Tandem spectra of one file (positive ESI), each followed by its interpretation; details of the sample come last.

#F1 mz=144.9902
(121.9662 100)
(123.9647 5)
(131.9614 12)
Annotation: Likely inorganic or metal-containing ion. RT 608 s.

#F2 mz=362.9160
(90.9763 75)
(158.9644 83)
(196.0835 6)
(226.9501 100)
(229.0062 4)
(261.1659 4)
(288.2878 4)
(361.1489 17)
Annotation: Likely inorganic or metal-containing ion. RT 617 s.

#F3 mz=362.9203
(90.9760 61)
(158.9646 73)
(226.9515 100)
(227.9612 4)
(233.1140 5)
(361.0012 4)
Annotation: Likely inorganic or metal-containing ion. RT 628 s.

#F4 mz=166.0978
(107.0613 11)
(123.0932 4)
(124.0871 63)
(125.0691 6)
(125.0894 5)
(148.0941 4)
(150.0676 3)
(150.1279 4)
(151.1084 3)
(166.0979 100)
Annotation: Losses from the precursor: C2H2O to 124.0871. Candidate ion formulas, none certain: C8H12N3O+ (score 0.08, explains 44%). RT 597 s.

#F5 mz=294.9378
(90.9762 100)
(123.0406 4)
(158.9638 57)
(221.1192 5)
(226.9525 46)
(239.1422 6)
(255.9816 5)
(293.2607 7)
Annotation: Likely inorganic or metal-containing ion. RT 598 s.

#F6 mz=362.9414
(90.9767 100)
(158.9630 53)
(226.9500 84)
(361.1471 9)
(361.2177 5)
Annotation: Likely inorganic or metal-containing ion. RT 630 s.

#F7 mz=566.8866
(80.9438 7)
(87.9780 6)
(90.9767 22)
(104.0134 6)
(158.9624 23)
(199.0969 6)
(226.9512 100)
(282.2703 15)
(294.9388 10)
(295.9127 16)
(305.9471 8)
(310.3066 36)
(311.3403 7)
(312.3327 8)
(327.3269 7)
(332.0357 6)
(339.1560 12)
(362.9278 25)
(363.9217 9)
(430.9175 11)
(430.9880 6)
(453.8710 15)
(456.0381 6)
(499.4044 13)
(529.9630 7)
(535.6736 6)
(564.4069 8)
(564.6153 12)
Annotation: Likely inorganic or metal-containing ion. A better scan would help confirm this. RT 608 s.

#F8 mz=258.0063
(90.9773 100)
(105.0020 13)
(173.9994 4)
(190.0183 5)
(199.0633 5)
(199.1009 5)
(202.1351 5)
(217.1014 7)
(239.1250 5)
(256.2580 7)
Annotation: Likely inorganic or metal-containing ion. A better scan would help confirm this. RT 626 s.

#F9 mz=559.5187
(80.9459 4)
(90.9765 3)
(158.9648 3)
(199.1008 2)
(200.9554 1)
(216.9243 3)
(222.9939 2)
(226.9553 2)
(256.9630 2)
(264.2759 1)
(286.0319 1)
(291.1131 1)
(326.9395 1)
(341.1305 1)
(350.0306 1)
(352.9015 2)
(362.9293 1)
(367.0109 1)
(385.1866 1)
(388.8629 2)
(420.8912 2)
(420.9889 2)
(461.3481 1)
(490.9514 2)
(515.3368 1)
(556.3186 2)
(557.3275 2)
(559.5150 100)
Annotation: Tentative composition C34H68N2NaO2+. This ion alone may not settle the call. RT 619 s.

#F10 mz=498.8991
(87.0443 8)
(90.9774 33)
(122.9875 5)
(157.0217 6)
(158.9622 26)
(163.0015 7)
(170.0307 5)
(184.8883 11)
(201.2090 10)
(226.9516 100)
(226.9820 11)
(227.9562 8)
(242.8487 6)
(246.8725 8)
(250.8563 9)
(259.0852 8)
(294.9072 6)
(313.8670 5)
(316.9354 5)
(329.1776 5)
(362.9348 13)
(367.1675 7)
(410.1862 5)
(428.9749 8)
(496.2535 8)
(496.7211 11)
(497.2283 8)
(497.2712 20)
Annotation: Likely inorganic or metal-containing ion. A better scan would help confirm this. RT 606 s.

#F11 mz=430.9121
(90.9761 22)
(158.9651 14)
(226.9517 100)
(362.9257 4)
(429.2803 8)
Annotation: Likely inorganic or metal-containing ion. RT 608 s.

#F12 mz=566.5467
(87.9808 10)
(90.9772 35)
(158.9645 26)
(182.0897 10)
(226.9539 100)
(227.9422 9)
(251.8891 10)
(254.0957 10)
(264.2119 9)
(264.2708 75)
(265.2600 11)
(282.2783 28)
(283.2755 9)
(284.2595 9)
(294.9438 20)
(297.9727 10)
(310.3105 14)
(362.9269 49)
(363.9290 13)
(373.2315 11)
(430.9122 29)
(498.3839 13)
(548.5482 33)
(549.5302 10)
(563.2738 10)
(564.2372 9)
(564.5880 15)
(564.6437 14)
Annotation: Ion formula C36H72NO3+; adduct and structure open. A better scan would help confirm this. Some main peaks are unassigned, so the spectrum may be mixed. RT 627 s.

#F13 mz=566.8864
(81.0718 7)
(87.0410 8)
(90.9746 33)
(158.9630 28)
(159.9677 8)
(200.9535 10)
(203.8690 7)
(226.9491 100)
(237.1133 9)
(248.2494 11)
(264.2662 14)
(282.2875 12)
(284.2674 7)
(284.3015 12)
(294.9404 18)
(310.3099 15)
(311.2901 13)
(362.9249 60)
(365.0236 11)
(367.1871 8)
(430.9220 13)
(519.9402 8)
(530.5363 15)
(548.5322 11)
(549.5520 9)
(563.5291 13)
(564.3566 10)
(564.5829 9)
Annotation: Likely inorganic or metal-containing ion. A better scan would help confirm this. RT 629 s.

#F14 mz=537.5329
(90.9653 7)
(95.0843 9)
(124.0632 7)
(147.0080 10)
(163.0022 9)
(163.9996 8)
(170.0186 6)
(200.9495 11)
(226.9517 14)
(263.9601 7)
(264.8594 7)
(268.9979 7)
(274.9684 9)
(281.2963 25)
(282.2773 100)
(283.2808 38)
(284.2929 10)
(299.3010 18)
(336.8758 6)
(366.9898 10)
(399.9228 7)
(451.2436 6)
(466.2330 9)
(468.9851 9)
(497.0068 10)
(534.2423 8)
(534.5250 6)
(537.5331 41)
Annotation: C34H69N2O2+; most likely C34H68N2O2 as [M+H]+. No structure assigned. A better scan would help confirm this. RT 620 s.
Ranked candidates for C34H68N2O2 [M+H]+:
  N-[2-(hexadecanoylamino)ethyl]hexadecanamide, CCCCCCCCCCCCCCCC(=O)NCCNC(=O)CCCCCCCCCCCCCCC: 26%
  2-hexyl-N-[2-(2-hexyldecanoylamino)ethyl]decanamide, CCCCCCCCC(CCCCCC)C(=O)NCCNC(=O)C(CCCCCC)CCCCCCCC: 6%
  not listed: 68%

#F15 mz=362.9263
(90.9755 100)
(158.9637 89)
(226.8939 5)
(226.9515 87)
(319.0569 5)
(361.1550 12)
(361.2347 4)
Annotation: Likely inorganic or metal-containing ion. RT 619 s.

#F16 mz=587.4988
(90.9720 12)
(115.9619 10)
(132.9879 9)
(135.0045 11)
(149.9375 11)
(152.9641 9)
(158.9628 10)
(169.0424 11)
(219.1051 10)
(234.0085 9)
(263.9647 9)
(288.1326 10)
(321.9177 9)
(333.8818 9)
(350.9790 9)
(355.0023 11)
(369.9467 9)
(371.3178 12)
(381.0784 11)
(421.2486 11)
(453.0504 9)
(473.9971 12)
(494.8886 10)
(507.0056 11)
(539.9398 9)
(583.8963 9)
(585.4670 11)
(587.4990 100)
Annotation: Tentative composition C36H68NaO4+. This ion alone may not settle the call. RT 622 s.

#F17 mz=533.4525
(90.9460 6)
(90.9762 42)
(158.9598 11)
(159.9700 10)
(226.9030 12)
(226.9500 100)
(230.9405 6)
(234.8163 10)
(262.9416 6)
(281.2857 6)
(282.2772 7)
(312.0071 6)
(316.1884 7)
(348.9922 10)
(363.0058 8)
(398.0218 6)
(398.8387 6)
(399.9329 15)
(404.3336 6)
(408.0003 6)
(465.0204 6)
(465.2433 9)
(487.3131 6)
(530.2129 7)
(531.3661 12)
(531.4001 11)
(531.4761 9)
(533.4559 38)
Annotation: Tentative composition C32H62NaO4+. This ion alone may not settle the call. Some main peaks are unassigned, so the spectrum may be mixed. RT 600 s.

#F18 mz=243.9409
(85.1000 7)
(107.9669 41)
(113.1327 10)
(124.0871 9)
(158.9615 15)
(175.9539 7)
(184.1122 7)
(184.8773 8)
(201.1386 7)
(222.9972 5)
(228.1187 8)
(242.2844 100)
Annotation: Not annotated. RT 604 s.

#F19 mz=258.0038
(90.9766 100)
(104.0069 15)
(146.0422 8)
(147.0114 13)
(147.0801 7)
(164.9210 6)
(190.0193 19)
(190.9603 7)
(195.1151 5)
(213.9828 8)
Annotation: Likely inorganic or metal-containing ion. A better scan would help confirm this. RT 603 s.

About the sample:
Organism: Homo sapiens
Mass spectrometer: impact
Preparation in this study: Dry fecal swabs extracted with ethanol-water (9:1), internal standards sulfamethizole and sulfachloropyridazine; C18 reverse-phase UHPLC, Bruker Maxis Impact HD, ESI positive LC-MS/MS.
Time: day 2
Clinical group: healthy
Material: feces
Extract: ethanol-water (9:1)
Method: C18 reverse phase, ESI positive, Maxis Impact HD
Dataset: Malawi Legume Study
